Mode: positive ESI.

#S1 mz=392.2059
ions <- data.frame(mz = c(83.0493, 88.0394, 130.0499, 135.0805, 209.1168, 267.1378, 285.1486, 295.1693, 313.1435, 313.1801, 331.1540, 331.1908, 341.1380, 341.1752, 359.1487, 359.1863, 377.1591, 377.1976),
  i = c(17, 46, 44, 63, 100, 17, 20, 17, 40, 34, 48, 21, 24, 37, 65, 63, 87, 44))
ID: Likely metal adduct ion. Confidence 0.56. Retention 6.8 min.

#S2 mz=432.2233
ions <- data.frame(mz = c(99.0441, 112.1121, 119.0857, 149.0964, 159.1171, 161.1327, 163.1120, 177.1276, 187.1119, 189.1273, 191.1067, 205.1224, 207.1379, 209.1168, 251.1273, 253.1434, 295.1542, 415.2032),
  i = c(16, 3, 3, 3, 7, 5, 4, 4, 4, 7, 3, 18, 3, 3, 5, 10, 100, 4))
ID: Ion formula probably C20H34NO9+. Confidence 0.58. Retention 7.2 min.
Assigned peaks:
  295.1542: C16H23O5+ (C4H11NO4 lost)
  253.1434: C14H21O4+ (C6H13NO5 lost)
  251.1273: C14H19O4+ (C6H15NO5 lost)
  205.1224: C13H17O2+
  189.1273: C13H17O+
  163.1120: C11H15O+
  161.1327: C12H17+
  159.1171: C12H15+
  99.0441: C5H7O2+

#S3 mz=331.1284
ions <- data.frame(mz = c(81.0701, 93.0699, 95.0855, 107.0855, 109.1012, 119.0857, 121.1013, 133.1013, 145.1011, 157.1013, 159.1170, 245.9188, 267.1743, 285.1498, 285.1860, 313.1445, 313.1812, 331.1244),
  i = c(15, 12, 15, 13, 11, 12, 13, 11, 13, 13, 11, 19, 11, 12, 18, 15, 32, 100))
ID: By mass alone: 159.1170 C12H15+, 157.1013 C12H13+, 145.1011 C11H13+, 133.1013 C10H13+, 121.1013 C9H13+, 119.0857 C9H11+, 109.1012 C8H13+, 107.0855 C8H11+, 95.0855 C7H11+, 93.0699 C7H9+, 81.0701 C6H9+. No confident formula. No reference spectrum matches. Retention 7.6 min.

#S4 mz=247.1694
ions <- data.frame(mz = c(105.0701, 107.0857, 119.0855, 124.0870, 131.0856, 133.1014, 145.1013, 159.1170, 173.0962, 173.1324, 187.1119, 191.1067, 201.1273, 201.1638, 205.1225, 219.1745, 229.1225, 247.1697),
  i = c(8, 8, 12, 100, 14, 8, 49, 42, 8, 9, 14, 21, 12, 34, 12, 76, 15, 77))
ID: The ion is C16H23O2+. Confidence 1.00. Retention 7.8 min.
Assigned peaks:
  247.1697: C16H23O2+ (precursor)
  219.1745: C15H23O+ (CO lost)
  205.1225: C13H17O2+ (C3H6 lost)
  201.1638: C15H21+ (CH2O2 lost)
  201.1273: C14H17O+ (C2H6O lost)
  191.1067: C12H15O2+ (C4H8 lost)
  187.1119: C13H15O+ (C3H8O lost)
  173.1324: C13H17+ (C3H6O2 lost)
  173.0962: C12H13O+ (C4H10O lost)
  159.1170: C12H15+ (C4H8O2 lost)
  145.1013: C11H13+ (C5H10O2 lost)
  133.1014: C10H13+ (C6H10O2 lost)
  131.0856: C10H11+ (C6H12O2 lost)
  119.0855: C9H11+ (C7H12O2 lost)
  107.0857: C8H11+ (C8H12O2 lost)
  105.0701: C8H9+ (C8H14O2 lost)

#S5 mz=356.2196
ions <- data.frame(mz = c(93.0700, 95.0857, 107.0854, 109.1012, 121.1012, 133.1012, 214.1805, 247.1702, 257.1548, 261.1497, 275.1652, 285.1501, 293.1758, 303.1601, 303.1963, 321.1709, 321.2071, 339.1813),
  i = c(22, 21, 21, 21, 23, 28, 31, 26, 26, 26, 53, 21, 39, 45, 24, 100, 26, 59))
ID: Likely metal adduct ion. Confidence 0.53. Retention 7.9 min.

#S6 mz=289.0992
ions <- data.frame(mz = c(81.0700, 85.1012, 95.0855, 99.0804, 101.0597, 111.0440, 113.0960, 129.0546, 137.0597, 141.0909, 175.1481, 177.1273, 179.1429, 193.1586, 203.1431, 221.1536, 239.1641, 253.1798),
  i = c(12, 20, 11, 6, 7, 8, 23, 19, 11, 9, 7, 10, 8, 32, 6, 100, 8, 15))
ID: By mass alone: 137.0597 C8H9O2+, 129.0546 C6H9O3+, 111.0440 C6H7O2+, 101.0597 C5H9O2+, 99.0804 C6H11O+, 95.0855 C7H11+, 85.1012 C6H13+, 81.0700 C6H9+. No confident formula. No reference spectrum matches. Retention 8.1 min.

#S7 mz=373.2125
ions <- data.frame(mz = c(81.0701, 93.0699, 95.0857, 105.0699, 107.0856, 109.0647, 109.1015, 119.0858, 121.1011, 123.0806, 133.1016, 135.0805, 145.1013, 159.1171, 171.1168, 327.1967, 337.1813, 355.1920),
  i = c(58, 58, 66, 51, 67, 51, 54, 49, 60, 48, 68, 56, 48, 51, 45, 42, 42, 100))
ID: Ion formula probably C21H29N2O4+. This ion alone may not settle the call. Confidence 0.87. Retention 8.2 min.
Assigned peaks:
  171.1168: C13H15+
  159.1171: C12H15+
  145.1013: C11H13+
  135.0805: C9H11O+
  133.1016: C10H13+
  123.0806: C8H11O+
  121.1011: C9H13+
  119.0858: C9H11+
  109.1015: C8H13+
  109.0647: C7H9O+
  107.0856: C8H11+
  105.0699: C8H9+
  95.0857: C7H11+
  93.0699: C7H9+
  81.0701: C6H9+

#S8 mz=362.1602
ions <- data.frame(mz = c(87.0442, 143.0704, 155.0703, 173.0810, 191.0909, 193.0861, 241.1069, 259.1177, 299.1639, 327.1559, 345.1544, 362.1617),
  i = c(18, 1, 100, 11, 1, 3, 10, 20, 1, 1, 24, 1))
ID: Tentative formulas, best first: C19H24NO6+ (score 0.78, explains 80%). Assuming C19H24NO6+: fragments: 259.1177 C12H19O6+, 241.1069 C12H17O5+, 173.0810 C8H13O4+, 155.0703 C8H11O3+, 87.0442 C4H7O2+. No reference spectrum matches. Retention 8.3 min.

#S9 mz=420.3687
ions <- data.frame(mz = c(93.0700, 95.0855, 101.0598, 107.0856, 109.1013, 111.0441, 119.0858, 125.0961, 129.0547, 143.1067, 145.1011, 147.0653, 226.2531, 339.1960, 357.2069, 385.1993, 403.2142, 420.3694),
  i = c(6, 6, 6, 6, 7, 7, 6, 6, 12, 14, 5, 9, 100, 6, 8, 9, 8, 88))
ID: By mass alone: 147.0653 C6H11O4+, 145.1011 C11H13+, 143.1067 C8H15O2+, 129.0547 C6H9O3+, 125.0961 C8H13O+, 119.0858 C9H11+, 111.0441 C6H7O2+, 109.1013 C8H13+, 107.0856 C8H11+, 101.0598 C5H9O2+, 95.0855 C7H11+, 93.0700 C7H9+. Tentative formulas, best first: C23H50NO5+ (score 0.32, explains 81%). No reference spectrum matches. Retention 9.1 min.

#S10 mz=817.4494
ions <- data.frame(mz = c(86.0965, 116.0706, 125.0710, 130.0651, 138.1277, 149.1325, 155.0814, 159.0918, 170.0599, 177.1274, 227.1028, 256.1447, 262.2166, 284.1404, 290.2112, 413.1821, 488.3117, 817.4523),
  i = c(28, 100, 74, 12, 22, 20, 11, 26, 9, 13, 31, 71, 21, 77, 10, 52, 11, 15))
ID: By mass alone: 159.0918 C10H11N2+, 155.0814 C7H11N2O2+, 149.1325 C11H17+, 138.1277 C9H16N+, 130.0651 C9H8N+, 125.0710 C6H9N2O+, 116.0706 C5H10NO2+, 86.0965 C5H12N+. No confident formula. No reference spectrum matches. Retention 9.5 min.

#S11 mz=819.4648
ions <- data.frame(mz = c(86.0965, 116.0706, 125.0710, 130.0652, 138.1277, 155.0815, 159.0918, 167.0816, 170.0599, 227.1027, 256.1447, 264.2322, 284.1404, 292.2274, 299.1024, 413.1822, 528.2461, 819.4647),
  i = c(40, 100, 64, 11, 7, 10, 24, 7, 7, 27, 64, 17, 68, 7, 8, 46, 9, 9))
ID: By mass alone: 167.0816 C8H11N2O2+, 159.0918 C10H11N2+, 155.0815 C7H11N2O2+, 138.1277 C9H16N+, 130.0652 C9H8N+, 125.0710 C6H9N2O+, 116.0706 C5H10NO2+, 86.0965 C5H12N+. No confident formula. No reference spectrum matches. Retention 9.5 min.

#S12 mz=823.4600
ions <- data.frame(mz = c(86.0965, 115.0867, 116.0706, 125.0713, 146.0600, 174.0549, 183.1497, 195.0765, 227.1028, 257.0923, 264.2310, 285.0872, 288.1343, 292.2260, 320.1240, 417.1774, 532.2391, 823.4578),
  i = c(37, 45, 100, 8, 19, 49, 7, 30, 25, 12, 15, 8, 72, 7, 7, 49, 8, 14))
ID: By mass alone: 125.0713 C6H9N2O+, 116.0706 C5H10NO2+, 115.0867 C5H11N2O+, 86.0965 C5H12N+. No confident formula. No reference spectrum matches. Retention 9.5 min.

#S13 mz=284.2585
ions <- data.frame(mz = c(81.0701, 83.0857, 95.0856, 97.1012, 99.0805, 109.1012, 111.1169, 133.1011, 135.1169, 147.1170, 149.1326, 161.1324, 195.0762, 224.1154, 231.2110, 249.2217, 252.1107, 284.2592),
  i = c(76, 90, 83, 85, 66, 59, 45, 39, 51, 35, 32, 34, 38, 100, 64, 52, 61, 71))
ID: The ion is C17H34NO2+. Confidence 1.00. Retention 10.2 min.
Assigned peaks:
  284.2592: C17H34NO2+ (precursor)
  249.2217: C17H29O+ (H2O + NH3 lost)
  231.2110: C17H27+ (2 H2O + NH3 lost)
  149.1326: C11H17+ (C6H17NO2 lost)
  147.1170: C11H15+ (C6H19NO2 lost)
  135.1169: C10H15+ (C7H19NO2 lost)
  133.1011: C10H13+ (C7H21NO2 lost)
  111.1169: C8H15+ (C9H19NO2 lost)
  109.1012: C8H13+ (C9H21NO2 lost)
  99.0805: C6H11O+ (C11H23NO lost)
  97.1012: C7H13+ (C10H21NO2 lost)
  95.0856: C7H11+ (C10H23NO2 lost)
  83.0857: C6H11+
  81.0701: C6H9+

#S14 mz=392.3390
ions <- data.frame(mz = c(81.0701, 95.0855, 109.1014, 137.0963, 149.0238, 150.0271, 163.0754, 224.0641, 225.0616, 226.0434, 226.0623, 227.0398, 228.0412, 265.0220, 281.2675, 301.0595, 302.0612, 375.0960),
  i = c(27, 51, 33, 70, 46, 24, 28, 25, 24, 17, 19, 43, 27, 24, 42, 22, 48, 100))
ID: By mass alone: 137.0963 C9H13O+, 109.1014 C8H13+, 95.0855 C7H11+, 81.0701 C6H9+. No confident formula. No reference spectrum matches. Retention 10.6 min.

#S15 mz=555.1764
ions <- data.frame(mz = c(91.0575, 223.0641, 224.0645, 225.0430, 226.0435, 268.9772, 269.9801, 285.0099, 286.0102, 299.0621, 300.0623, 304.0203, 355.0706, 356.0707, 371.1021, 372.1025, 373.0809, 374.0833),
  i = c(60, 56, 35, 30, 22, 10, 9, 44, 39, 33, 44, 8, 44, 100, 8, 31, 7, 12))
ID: No confident formula. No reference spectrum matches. Retention 11.3 min.

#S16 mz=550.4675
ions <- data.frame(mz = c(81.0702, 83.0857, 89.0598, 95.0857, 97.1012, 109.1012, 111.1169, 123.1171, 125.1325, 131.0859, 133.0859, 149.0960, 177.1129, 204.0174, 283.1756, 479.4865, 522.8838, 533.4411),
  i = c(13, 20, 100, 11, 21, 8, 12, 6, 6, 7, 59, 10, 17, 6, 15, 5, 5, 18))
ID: Tentatively CCCCCCCCC=CCCCCCCCCOCCOCCOCCOCCOCCOCCO or a related isomer (C30H60O7, [M+NH4]+). Likely class: Organooxygen compounds. Confidence 0.56. Retention 12.0 min.
Candidates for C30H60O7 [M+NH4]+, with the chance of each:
  CCCCCCCCC=CCCCCCCCCOCCOCCOCCOCCOCCOCCO: 56%
  something else: 44%
Assigned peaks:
  533.4411: C30H61O7+ (NH3 lost)
  283.1756: C12H27O7+
  149.0960: C10H13O+
  131.0859: C10H11+
  125.1325: C9H17+
  123.1171: C9H15+
  111.1169: C8H15+
  109.1012: C8H13+
  97.1012: C7H13+
  95.0857: C7H11+
  83.0857: C6H11+
  81.0702: C6H9+

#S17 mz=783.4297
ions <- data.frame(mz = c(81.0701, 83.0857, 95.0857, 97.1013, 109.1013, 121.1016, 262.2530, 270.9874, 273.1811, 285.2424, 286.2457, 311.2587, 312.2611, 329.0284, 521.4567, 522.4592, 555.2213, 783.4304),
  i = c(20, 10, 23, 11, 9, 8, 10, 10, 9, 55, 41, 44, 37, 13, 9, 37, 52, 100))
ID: By mass alone: 121.1016 C9H13+, 109.1013 C8H13+, 97.1013 C7H13+, 95.0857 C7H11+, 83.0857 C6H11+, 81.0701 C6H9+. No confident formula. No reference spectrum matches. Retention 13.1 min.

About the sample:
Source given for the study: environmental samples
MS platform: Q Exactive
Preparation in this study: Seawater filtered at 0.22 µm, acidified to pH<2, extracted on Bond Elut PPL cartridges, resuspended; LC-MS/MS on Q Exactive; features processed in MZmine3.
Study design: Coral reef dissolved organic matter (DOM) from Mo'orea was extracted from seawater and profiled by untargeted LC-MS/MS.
Material: seawater DOM (PPL extract)
Method: Q Exactive LC-MS/MS, PPL extract
Setting: coral reef, Mo'orea
Project: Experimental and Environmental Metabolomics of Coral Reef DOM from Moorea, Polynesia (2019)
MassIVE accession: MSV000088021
